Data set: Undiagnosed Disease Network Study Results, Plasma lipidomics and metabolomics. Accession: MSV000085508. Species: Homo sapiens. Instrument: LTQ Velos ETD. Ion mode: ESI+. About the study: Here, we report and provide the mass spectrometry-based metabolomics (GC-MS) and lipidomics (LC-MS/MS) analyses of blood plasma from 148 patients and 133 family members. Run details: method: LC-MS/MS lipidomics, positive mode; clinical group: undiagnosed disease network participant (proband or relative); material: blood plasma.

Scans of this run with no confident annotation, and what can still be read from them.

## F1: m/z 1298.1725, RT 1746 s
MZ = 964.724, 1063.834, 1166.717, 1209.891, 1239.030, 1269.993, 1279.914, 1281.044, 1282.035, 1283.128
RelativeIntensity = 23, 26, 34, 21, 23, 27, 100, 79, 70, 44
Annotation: Ion formula probably C90H153O4+. Another ion of the same compound would help confirm this.

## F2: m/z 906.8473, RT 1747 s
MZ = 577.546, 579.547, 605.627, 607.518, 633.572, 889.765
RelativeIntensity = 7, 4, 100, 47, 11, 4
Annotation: Ion formula probably C57H112NO6+. This scan alone may not settle the call.

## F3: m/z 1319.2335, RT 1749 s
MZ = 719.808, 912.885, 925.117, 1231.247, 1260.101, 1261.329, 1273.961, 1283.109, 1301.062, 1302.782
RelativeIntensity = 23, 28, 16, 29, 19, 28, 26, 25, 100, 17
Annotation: Composition C90H160NO4+; not identified further. Another ion of the same compound would help confirm this.
